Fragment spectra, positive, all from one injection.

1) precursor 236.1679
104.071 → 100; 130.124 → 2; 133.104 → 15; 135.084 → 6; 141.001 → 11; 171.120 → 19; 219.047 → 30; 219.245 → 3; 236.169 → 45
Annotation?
Fragments with one fitting formula: 104.071 C4H10NO2+. Ranked ion formulas (unconfirmed): C11H26NO2S+ (score 0.42, explains 63%). It comes off at 72 s. Collision energy 30.

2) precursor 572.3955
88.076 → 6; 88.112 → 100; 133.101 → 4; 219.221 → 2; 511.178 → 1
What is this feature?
Fragments with one fitting formula: 88.112 C5H14N+, 88.076 C4H10NO+. Ranked ion formulas (unconfirmed): C34H54NO6+ (score 0.88, explains 86%). It comes off at 79 s. Collision energy 30.

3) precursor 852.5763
86.097 → 9 "C5H12N+"; 104.107 → 2; 125.000 → 5 "C2H6O4P+"; 184.074 → 100 "C5H15NO4P+"; 669.473 → 2; 834.565 → 10 "C47H81NO9P+ (H2O lost)"; 852.573 → 2 "C47H83NO10P+ precursor"
Which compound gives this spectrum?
Ion formula probably C47H83NO10P+. It comes off at 193 s. Collision energy 30.

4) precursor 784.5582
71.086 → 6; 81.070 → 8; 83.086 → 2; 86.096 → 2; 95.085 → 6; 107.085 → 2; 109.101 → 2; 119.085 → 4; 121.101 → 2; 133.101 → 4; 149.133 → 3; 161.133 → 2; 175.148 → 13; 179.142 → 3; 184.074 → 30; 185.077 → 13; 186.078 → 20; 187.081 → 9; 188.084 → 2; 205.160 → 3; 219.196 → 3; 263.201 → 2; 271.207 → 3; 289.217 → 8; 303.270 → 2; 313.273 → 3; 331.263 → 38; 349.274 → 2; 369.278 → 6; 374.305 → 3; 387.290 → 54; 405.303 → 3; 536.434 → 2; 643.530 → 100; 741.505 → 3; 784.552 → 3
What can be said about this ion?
Fragments with one fitting formula: 95.085 C7H11+, 81.070 C6H9+, 71.086 C5H11+. It comes off at 236 s. Collision energy 30.

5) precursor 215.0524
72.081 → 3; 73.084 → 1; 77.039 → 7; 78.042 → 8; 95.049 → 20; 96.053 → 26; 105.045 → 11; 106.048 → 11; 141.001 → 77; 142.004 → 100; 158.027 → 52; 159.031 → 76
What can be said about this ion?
Fragments with one fitting formula: 105.045 C6H5N2+, 77.039 C6H5+. The spectrum may be mixed. It comes off at 276 s. Collision energy 30.

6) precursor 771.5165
71.086 → 2; 81.070 → 2; 83.086 → 2; 85.101 → 1; 95.086 → 2; 97.101 → 2; 109.101 → 1; 176.993 → 4; 195.003 → 100 "C3H9NaO6P+"; 577.520 → 5 "C37H69O4+"; 599.502 → 14 "C37H68NaO4+"; 602.523 → 2; 628.542 → 1; 630.545 → 5; 771.514 → 27 "C40H77NaO10P+ precursor"
What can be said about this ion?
Ion formula probably C40H77NaO10P+. It comes off at 317 s. Collision energy 30.

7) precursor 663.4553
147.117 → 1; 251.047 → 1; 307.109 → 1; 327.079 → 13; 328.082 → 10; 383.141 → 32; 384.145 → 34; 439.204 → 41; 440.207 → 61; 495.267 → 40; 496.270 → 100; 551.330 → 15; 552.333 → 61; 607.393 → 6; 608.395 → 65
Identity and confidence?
[M+H]+ of C42H63O4P, probably Tris(2,4-di-tert-butylphenyl)phosphate, CC(C)(C)c1ccc(OP(=O)(Oc2ccc(C(C)(C)C)cc2C(C)(C)C)Oc2ccc(C(C)(C)C)cc2C(C)(C)C)c(C(C)(C)C)c1. It comes off at 353 s. Collision energy 30.

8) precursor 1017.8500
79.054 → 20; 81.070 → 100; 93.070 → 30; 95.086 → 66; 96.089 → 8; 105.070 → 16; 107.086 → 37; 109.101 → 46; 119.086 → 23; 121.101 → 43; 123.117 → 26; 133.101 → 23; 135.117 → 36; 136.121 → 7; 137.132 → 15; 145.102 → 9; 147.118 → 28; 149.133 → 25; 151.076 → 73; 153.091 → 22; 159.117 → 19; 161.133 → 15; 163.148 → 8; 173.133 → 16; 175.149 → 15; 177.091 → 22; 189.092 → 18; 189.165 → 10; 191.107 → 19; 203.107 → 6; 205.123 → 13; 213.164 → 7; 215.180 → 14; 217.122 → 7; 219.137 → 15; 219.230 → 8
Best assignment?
Fragments with one fitting formula: 173.133 C13H17+, 163.148 C12H19+, 161.133 C12H17+, 159.117 C12H15+, 151.076 C9H11O2+, 149.133 C11H17+, 145.102 C11H13+, 137.132 C10H17+, 135.117 C10H15+, 133.101 C10H13+, 123.117 C9H15+, 121.101 C9H13+, 119.086 C9H11+, 109.101 C8H13+, 107.086 C8H11+, 105.070 C8H9+, 95.086 C7H11+, 93.070 C7H9+, 81.070 C6H9+, 79.054 C6H7+. It comes off at 522 s. Collision energy 30.

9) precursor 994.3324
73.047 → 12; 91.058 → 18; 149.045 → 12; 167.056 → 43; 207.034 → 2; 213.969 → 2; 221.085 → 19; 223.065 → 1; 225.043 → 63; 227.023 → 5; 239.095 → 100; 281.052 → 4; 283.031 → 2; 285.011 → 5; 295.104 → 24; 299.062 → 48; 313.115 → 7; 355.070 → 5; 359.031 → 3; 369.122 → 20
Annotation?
Reads as siloxane background ion. It comes off at 550 s. Collision energy 30.

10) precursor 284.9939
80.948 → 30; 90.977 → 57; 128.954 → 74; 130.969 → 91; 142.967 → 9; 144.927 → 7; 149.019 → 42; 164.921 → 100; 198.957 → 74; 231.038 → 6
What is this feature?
Reads as inorganic or metal-containing ion. It comes off at 764 s. Collision energy 30.

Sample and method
Species: Arabidopsis thaliana
MS platform: Thermo Q Exactive HF hybrid Orbitrap
Material: plant tissue
Method: lipidomics, CSH C18, positive mode
Study: Arabidopsis Nit1 knockout metabolomics
Repository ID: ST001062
